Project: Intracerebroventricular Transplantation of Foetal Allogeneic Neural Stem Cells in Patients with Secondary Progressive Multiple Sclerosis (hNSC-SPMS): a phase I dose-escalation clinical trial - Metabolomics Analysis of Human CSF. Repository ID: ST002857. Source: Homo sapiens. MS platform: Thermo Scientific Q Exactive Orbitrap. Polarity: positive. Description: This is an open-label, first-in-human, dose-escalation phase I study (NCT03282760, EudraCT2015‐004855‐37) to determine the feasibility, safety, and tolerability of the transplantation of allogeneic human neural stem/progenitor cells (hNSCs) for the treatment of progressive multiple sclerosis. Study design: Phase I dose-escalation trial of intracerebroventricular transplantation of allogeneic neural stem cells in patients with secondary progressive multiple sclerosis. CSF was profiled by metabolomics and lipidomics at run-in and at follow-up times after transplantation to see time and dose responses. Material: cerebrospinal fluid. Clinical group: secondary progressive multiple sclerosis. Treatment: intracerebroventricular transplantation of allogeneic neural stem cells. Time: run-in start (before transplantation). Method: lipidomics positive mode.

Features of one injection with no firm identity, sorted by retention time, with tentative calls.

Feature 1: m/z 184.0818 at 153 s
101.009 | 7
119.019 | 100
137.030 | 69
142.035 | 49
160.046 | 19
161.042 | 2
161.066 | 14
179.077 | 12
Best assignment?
Probably not a sample metabolite as such: magnesium adduct ion, MgC7H14NO3+.

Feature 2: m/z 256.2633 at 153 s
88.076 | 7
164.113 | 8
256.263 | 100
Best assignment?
Composition C16H34NO+; not identified further. This scan alone may not settle the call.

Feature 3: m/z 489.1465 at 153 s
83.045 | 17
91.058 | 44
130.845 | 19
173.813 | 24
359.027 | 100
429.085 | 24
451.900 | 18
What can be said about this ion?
Reads as siloxane background ion. This scan alone may not settle the call.

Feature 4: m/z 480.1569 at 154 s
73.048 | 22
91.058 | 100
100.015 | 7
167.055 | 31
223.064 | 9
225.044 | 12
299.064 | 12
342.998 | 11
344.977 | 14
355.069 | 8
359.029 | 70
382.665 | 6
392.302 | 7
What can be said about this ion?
Reads as siloxane background ion.

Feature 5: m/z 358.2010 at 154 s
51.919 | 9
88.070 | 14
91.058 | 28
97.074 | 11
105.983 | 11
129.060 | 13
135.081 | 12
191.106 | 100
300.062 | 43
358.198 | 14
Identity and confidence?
Composition C21H28NO4+; not identified further. This scan alone may not settle the call.

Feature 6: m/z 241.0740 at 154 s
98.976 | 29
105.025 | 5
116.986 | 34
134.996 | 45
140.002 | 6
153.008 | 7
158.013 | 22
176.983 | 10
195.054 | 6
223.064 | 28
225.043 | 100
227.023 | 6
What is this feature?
Reads as siloxane background ion.

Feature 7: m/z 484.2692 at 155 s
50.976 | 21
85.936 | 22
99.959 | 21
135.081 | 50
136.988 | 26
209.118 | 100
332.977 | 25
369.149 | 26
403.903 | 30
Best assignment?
Ion C28H38NO6+, likely [M+NH4]+ of C28H34O6; structure open. Class: Benzene and substituted derivatives. This scan alone may not settle the call.
Peaks: 209.118 = C12H17O3+; 135.081 = C9H11O+
Chance of each structure for C28H34O6 [M+NH4]+: CC(C)(c1ccc(OCC(O)CO)cc1)c1ccc(OCC(O)COCc2ccccc2)cc1 (in silico) 0.20; other 0.80

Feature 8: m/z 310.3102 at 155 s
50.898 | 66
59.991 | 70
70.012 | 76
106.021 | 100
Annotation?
Best ion formula, uncertain: C20H40NO+. Much of the strong signal is not assigned to this ion.

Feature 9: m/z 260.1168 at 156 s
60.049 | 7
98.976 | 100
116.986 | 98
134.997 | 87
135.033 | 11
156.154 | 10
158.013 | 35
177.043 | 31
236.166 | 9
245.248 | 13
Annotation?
Probably not a sample metabolite as such: calcium adduct ion, CaC10H22NO4+.

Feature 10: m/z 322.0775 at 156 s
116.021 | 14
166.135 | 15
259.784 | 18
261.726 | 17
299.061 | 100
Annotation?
Reads as siloxane background ion. This scan alone may not settle the call.

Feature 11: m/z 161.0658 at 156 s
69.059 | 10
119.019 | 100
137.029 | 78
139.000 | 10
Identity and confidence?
Probably not a sample metabolite as such: magnesium adduct ion, MgC5H13O4+. This scan alone may not settle the call.

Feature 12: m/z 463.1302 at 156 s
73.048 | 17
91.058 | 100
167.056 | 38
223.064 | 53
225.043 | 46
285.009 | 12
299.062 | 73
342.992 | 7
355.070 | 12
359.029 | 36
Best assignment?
Best ion formula, uncertain: C23H22F3N2O3S+. Class: Organooxygen compounds.
Peaks: 359.029 = C17H9F2N2O3S+; 285.009 = C12H6F3NO2S+•; 91.058 = C4H11S+

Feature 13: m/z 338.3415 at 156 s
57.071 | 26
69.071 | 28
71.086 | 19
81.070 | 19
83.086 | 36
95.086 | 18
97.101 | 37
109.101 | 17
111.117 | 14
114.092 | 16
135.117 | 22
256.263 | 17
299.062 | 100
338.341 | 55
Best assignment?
Composition C22H44NO+; not identified further. Class: Fatty Acyls.
Peaks: 338.341 = precursor; 256.263 = C16H34NO+ loss of C6H10; 135.117 = C10H15+; 114.092 = C6H12NO+; 111.117 = C8H15+; 109.101 = C8H13+; 97.101 = C7H13+; 95.086 = C7H11+; 83.086 = C6H11+; 81.070 = C6H9+; 71.086 = C5H11+; 69.071 = C5H9+; 57.071 = C4H9+

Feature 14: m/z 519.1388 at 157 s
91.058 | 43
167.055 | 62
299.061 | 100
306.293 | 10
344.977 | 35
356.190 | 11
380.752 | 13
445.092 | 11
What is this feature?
Reads as siloxane background ion.

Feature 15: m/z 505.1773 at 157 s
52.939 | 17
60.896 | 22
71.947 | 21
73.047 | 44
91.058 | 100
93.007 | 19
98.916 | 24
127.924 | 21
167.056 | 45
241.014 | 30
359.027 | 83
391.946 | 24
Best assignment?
Reads as siloxane background ion. This scan alone may not settle the call.

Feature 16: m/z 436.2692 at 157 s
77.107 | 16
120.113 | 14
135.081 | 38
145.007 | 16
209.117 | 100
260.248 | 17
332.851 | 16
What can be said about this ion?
Best ion formula, uncertain: C24H38NO6+.
Peaks: 209.117 = C12H17O3+; 135.081 = C9H11O+

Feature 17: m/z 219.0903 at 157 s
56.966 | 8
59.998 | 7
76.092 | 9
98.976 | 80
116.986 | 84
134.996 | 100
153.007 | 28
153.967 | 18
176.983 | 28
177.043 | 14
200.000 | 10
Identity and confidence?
Probably not a sample metabolite as such: calcium adduct ion, CaC8H19O4+.

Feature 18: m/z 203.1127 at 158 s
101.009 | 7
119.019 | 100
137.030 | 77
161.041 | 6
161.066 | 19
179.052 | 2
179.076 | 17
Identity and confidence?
Probably not a sample metabolite as such: magnesium adduct ion, MgC8H19O4+.

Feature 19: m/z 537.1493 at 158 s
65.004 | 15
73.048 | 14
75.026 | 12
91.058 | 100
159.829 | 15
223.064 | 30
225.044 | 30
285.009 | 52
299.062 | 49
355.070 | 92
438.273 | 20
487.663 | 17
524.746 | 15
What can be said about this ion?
Reads as siloxane background ion.

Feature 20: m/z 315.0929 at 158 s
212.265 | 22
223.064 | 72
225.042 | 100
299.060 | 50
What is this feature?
Reads as siloxane background ion.

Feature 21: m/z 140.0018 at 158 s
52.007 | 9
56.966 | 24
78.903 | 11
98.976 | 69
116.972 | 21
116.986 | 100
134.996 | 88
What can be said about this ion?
Reads as inorganic or metal-containing ion.

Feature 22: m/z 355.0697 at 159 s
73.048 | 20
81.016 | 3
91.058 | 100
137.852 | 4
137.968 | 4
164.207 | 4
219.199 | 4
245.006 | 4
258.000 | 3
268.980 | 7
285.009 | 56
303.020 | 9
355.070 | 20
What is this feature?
Reads as siloxane background ion.

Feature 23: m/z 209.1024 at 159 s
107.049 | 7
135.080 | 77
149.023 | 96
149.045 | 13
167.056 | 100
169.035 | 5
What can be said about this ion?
Best ion formula, uncertain: C8H17O6+. Much of the strong signal is not assigned to this ion. The spectrum may be mixed.

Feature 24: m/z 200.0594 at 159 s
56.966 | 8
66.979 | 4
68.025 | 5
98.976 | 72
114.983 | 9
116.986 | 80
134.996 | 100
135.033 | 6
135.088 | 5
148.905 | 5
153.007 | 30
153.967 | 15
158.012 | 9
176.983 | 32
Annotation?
Probably not a sample metabolite as such: calcium adduct ion, CaC8H13N2Na+.

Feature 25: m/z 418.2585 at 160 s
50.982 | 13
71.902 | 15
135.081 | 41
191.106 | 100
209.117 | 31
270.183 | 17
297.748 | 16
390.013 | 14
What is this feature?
Best ion formula, uncertain: C24H36NO5+. Class: Benzene and substituted derivatives.
Peaks: 209.117 = C12H17O3+; 191.106 = C12H15O2+; 135.081 = C9H11O+
Chance of each structure for C24H32O5 [M+NH4]+: CC(C)OCC(O)COc1ccc(C(C)(C)c2ccc(OCC3CO3)cc2)cc1 (in silico) 0.14; other 0.86

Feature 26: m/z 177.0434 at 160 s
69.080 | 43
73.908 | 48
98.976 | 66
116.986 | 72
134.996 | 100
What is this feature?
Probably not a sample metabolite as such: calcium adduct ion, CaC5H13O4+. This scan alone may not settle the call.

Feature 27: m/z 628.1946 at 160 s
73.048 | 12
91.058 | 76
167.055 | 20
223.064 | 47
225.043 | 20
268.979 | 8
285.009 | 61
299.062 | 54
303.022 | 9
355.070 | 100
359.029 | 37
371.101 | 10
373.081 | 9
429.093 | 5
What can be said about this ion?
Reads as siloxane background ion.

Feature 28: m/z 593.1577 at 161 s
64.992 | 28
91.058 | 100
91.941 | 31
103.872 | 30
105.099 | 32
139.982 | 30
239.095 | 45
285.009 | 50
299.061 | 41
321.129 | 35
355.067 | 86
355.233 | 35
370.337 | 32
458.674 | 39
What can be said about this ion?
Reads as siloxane background ion. This scan alone may not settle the call.

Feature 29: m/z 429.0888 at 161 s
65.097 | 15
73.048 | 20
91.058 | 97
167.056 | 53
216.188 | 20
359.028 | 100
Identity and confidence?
Reads as siloxane background ion.
